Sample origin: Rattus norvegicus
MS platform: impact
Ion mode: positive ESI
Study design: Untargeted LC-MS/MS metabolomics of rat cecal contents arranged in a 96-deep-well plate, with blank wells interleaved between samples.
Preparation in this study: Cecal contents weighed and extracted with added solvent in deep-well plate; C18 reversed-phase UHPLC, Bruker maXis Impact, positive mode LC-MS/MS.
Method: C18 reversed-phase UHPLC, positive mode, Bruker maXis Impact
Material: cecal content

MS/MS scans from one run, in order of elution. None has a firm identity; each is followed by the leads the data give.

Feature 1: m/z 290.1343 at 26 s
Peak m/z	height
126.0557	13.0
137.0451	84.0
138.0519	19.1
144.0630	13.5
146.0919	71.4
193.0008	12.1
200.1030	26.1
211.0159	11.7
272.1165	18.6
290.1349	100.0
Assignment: Formula: undetermined. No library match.

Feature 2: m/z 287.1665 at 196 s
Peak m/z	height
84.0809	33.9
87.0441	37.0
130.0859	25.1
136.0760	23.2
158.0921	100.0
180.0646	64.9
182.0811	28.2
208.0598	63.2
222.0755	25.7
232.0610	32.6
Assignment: Low-mass fragments fit 87.0441 C4H7O2+, 84.0809 C5H10N+. Formula: undetermined. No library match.

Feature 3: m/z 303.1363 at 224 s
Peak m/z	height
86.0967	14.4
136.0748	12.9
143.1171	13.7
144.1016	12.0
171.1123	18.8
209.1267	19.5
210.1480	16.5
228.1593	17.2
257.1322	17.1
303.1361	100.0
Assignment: Low-mass fragments fit 144.1016 C7H14NO2+, 86.0967 C5H12N+. Ranked ion formulas (unconfirmed): C13H23N2O4S+ (score 0.48, explains 87%). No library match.
